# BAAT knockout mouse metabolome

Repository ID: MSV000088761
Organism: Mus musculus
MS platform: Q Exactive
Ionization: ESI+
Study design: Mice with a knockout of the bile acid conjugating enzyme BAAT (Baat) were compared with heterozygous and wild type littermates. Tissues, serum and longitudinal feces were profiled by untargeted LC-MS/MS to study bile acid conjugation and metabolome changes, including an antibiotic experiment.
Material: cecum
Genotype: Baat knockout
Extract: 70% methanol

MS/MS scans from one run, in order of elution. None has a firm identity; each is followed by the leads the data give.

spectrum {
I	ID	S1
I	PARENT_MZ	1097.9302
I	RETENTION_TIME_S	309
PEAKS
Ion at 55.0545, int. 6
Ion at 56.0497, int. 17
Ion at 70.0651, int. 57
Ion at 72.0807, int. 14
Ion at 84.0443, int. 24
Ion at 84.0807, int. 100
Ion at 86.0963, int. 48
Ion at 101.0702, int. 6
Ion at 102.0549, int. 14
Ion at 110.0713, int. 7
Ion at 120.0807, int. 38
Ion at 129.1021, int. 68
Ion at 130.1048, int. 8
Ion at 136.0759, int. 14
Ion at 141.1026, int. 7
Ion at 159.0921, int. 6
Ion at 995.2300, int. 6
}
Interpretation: Low-mass fragments fit 141.1026 C7H13N2O+, 136.0759 C8H10NO+, 129.1021 C6H13N2O+, 120.0807 C8H10N+, 110.0713 C5H8N3+, 102.0549 C4H8NO2+, 86.0963 C5H12N+, 84.0807 C5H10N+, 84.0443 C4H6NO+, 72.0807 C4H10N+, 70.0651 C4H8N+, 56.0497 C3H6N+, 55.0545 C4H7+. No confident formula. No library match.

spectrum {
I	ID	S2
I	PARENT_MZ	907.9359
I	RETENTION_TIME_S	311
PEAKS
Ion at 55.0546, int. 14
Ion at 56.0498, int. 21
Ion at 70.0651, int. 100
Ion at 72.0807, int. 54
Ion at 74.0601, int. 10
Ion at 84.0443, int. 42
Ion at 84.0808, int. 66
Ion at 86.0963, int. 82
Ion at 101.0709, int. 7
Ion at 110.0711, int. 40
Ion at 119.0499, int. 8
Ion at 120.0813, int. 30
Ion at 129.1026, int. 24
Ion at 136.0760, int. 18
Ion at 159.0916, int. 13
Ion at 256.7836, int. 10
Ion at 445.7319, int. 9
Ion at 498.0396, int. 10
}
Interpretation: Low-mass fragments fit 159.0916 C10H11N2+, 136.0760 C8H10NO+, 129.1026 C6H13N2O+, 110.0711 C5H8N3+, 101.0709 C4H9N2O+, 86.0963 C5H12N+, 84.0808 C5H10N+, 84.0443 C4H6NO+, 74.0601 C3H8NO+, 72.0807 C4H10N+, 70.0651 C4H8N+, 56.0498 C3H6N+, 55.0546 C4H7+. No confident formula. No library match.

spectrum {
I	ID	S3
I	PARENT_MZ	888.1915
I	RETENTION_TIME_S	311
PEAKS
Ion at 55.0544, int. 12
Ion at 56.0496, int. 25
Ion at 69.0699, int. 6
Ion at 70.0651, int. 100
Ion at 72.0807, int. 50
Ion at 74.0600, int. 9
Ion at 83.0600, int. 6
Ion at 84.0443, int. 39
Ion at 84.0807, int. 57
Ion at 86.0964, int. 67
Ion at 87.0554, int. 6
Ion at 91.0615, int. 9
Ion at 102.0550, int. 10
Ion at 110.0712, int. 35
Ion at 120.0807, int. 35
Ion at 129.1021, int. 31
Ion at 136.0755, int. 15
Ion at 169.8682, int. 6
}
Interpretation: Low-mass fragments fit 136.0755 C8H10NO+, 129.1021 C6H13N2O+, 120.0807 C8H10N+, 110.0712 C5H8N3+, 102.0550 C4H8NO2+, 87.0554 C3H7N2O+, 86.0964 C5H12N+, 84.0807 C5H10N+, 84.0443 C4H6NO+, 83.0600 C4H7N2+, 74.0600 C3H8NO+, 72.0807 C4H10N+, 70.0651 C4H8N+, 69.0699 C5H9+, 56.0496 C3H6N+, 55.0544 C4H7+. No confident formula. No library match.

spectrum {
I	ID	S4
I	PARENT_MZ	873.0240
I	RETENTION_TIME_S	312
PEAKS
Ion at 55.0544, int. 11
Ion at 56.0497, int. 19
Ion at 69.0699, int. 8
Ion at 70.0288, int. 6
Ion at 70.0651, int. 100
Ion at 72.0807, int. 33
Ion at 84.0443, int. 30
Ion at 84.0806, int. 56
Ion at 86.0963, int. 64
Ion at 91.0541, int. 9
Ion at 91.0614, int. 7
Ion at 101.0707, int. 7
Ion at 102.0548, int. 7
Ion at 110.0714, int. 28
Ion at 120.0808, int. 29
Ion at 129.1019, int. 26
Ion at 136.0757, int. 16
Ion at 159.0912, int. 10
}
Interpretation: Low-mass fragments fit 159.0912 C10H11N2+, 136.0757 C8H10NO+, 129.1019 C6H13N2O+, 120.0808 C8H10N+, 110.0714 C5H8N3+, 102.0548 C4H8NO2+, 101.0707 C4H9N2O+, 91.0541 C7H7+, 86.0963 C5H12N+, 84.0806 C5H10N+, 84.0443 C4H6NO+, 72.0807 C4H10N+, 70.0651 C4H8N+, 70.0288 C3H4NO+, 69.0699 C5H9+, 56.0497 C3H6N+, 55.0544 C4H7+. No confident formula. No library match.

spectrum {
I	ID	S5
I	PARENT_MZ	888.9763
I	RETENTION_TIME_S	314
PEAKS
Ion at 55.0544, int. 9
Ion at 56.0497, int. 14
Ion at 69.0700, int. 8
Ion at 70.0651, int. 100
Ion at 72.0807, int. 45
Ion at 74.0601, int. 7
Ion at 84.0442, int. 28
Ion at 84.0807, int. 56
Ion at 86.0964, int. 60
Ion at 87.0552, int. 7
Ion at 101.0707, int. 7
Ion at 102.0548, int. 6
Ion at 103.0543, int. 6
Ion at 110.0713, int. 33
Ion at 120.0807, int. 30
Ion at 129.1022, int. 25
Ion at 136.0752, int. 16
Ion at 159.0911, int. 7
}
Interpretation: Low-mass fragments fit 159.0911 C10H11N2+, 136.0752 C8H10NO+, 129.1022 C6H13N2O+, 120.0807 C8H10N+, 110.0713 C5H8N3+, 103.0543 C8H7+, 102.0548 C4H8NO2+, 101.0707 C4H9N2O+, 87.0552 C3H7N2O+, 86.0964 C5H12N+, 84.0807 C5H10N+, 84.0442 C4H6NO+, 74.0601 C3H8NO+, 72.0807 C4H10N+, 70.0651 C4H8N+, 69.0700 C5H9+, 56.0497 C3H6N+, 55.0544 C4H7+. No confident formula. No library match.

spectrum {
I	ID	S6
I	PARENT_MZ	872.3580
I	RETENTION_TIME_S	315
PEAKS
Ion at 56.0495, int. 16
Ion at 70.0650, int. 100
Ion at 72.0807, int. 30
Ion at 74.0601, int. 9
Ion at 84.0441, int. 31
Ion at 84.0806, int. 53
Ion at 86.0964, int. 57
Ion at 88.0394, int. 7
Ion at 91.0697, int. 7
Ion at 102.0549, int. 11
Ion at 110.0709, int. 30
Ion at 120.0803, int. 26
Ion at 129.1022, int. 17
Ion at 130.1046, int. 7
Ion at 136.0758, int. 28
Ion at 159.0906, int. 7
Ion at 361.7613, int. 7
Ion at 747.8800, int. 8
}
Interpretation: Low-mass fragments fit 136.0758 C8H10NO+, 129.1022 C6H13N2O+, 120.0803 C8H10N+, 110.0709 C5H8N3+, 102.0549 C4H8NO2+, 88.0394 C3H6NO2+, 86.0964 C5H12N+, 84.0806 C5H10N+, 84.0441 C4H6NO+, 74.0601 C3H8NO+, 72.0807 C4H10N+, 70.0650 C4H8N+, 56.0495 C3H6N+. No confident formula. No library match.

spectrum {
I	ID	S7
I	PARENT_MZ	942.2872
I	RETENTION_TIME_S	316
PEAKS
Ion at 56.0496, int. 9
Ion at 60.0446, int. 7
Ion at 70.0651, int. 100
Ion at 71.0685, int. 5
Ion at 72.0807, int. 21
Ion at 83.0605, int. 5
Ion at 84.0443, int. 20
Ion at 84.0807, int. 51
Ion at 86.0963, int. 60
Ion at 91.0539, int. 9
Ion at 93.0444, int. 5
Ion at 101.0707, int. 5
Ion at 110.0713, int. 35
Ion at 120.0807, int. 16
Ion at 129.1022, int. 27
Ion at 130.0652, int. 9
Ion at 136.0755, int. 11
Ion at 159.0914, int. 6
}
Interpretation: Low-mass fragments fit 159.0914 C10H11N2+, 136.0755 C8H10NO+, 130.0652 C9H8N+, 129.1022 C6H13N2O+, 120.0807 C8H10N+, 110.0713 C5H8N3+, 91.0539 C7H7+, 86.0963 C5H12N+, 84.0807 C5H10N+, 84.0443 C4H6NO+, 72.0807 C4H10N+, 70.0651 C4H8N+, 60.0446 C2H6NO+, 56.0496 C3H6N+. No confident formula. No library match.

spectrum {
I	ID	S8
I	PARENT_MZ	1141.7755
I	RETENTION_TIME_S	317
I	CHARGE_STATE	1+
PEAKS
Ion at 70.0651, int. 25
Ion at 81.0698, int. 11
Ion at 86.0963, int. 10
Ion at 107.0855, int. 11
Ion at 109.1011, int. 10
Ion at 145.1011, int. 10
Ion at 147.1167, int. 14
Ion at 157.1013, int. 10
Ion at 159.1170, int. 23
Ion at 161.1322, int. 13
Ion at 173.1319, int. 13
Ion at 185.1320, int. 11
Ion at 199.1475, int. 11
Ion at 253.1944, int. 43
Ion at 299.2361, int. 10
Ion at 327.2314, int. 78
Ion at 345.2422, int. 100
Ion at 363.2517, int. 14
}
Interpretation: Low-mass fragments fit 173.1319 C13H17+, 161.1322 C12H17+, 159.1170 C12H15+, 157.1013 C12H13+, 147.1167 C11H15+, 145.1011 C11H13+, 109.1011 C8H13+, 107.0855 C8H11+, 86.0963 C5H12N+, 81.0698 C6H9+, 70.0651 C4H8N+. No confident formula. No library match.
